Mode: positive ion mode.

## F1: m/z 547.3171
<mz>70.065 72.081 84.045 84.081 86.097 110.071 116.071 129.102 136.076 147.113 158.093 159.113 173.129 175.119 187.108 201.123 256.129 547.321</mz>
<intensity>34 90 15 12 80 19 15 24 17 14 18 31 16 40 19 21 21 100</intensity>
<ann>"C4H8N+" "C4H10N+" "C4H6NO+" "C5H10N+" "C5H12N+" "C5H8N3+" "C5H10NO2+" "" "C8H10NO+" "C6H15N2O2+" "C6H12N3O2+" "C7H15N2O2+" "C8H17N2O2+" "C6H15N4O2+" "C8H15N2O3+" "C9H17N2O3+" "C11H18N3O4+" "precursor"</ann>
Annotation: Best ion formula, uncertain: C22H43N8O8+. Another ion of the same compound would help confirm this. Estimated probability 0.64. Eluted at 2.1 min.

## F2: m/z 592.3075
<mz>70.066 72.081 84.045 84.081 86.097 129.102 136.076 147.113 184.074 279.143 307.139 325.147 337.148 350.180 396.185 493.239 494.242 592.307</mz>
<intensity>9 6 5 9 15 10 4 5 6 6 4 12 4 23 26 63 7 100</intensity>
<ann>"C4H8N+" "C4H10N+" "C4H6NO+" "C5H10N+" "C5H12N+" "" "C8H10NO+" "C6H15N2O2+" "C10H11NNaO+" "" "" "" "" "" "" "C20H34N6NaO7+" "" "precursor"</ann>
Annotation: Best ion formula, uncertain: C25H43N7NaO8+. Estimated probability 0.59. Eluted at 2.1 min.

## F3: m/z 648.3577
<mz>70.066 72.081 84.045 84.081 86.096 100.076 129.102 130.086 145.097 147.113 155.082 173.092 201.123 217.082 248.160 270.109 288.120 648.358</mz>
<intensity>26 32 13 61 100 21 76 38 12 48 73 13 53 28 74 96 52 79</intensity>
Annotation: Small ions: 173.092 C7H13N2O3+, 155.082 C7H11N2O2+, 147.113 C6H15N2O2+, 145.097 C6H13N2O2+, 130.086 C6H12NO2+, 100.076 C5H10NO+, 86.096 C5H12N+, 84.081 C5H10N+, 84.045 C4H6NO+, 72.081 C4H10N+, 70.066 C4H8N+. Possible markers: 86.096 (leucine or isoleucine immonium), 84.081 (lysine or pipecolate immonium), 70.066 (proline immonium). No confident formula. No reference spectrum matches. Eluted at 2.0 min.

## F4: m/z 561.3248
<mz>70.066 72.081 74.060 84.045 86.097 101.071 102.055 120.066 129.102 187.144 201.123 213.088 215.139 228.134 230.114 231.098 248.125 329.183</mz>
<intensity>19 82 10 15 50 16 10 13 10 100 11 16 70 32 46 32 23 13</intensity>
<ann>"C4H8N+" "C4H10N+" "C3H8NO+" "C4H6NO+" "C5H12N+" "C4H9N2O+" "C4H8NO2+" "C4H10NO3+" "" "C9H19N2O2+" "C9H17N2O3+" "" "C10H19N2O3+" "C10H18N3O3+" "C9H16N3O4+" "C9H15N2O5+" "C9H18N3O5+" "C14H25N4O5+"</ann>
Annotation: Ion C24H45N6O9+, likely [M+H]+ of C24H44N6O9; structure open. Estimated probability 0.72. Eluted at 2.1 min.

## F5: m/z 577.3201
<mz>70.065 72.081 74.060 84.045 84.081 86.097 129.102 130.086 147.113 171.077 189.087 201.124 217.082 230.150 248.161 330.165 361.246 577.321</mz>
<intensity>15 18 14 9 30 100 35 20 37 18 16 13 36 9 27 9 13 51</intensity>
<ann>"C4H8N+" "C4H10N+" "C3H8NO+" "C4H6NO+" "C5H10N+" "C5H12N+" "" "C6H12NO2+" "C6H15N2O2+" "C7H11N2O3+" "C7H13N2O4+" "C9H17N2O3+" "C8H13N2O5+" "C10H20N3O3+" "C10H22N3O4+" "" "C16H33N4O5+" "precursor"</ann>
Annotation: Best ion formula, uncertain: C24H45N6O10+. Another ion of the same compound would help confirm this. Estimated probability 0.74. Eluted at 2.0 min.

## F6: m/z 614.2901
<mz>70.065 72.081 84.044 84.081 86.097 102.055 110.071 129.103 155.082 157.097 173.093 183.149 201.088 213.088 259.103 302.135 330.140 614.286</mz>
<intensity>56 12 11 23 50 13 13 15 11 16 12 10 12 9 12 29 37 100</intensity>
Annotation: Small ions: 157.097 C7H13N2O2+, 155.082 C7H11N2O2+, 110.071 C5H8N3+, 102.055 C4H8NO2+, 86.097 C5H12N+, 84.081 C5H10N+, 84.044 C4H6NO+, 72.081 C4H10N+, 70.065 C4H8N+. Possible markers: 110.071 (histidine immonium), 86.097 (leucine or isoleucine immonium), 84.081 (lysine or pipecolate immonium). No confident formula. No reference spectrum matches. Eluted at 2.1 min.

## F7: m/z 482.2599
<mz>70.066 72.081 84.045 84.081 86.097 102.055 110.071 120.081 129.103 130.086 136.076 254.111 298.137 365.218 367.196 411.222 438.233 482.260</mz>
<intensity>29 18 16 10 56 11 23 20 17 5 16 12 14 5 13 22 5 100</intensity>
<ann>"C4H8N+" "C4H10N+" "C4H6NO+" "C5H10N+" "C5H12N+" "C4H8NO2+" "C5H8N3+" "C8H10N+" "" "C6H12NO2+" "C8H10NO+" "" "" "" "C15H28N4NaO5+" "C17H32N4NaO6+" "" "precursor"</ann>
Annotation: Best ion formula, uncertain: C20H37N5NaO7+. Another ion of the same compound would help confirm this. Estimated probability 0.67. Eluted at 2.0 min.

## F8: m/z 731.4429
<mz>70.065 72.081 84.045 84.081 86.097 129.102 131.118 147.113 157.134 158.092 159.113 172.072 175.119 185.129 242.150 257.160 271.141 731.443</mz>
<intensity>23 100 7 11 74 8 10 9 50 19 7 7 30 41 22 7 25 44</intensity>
<ann>"C4H8N+" "C4H10N+" "C4H6NO+" "C5H10N+" "C5H12N+" "" "C6H15N2O+" "C6H15N2O2+" "C8H17N2O+" "C6H12N3O2+" "C7H15N2O2+" "C6H10N3O3+" "C6H15N4O2+" "C9H17N2O2+" "C11H20N3O3+" "C11H21N4O3+" "" "precursor"</ann>
Annotation: Best ion formula, uncertain: C31H59N10O10+. Estimated probability 0.65. Eluted at 2.1 min.

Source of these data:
Organism: Mus musculus
Instrument: Q Exactive
Study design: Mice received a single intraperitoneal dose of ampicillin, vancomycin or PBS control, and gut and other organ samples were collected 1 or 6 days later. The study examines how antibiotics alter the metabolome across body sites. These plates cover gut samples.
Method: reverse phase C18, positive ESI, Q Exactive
Extract: methanol-water (1:1)
Study: ABX 3D Mouse Plates 1-16
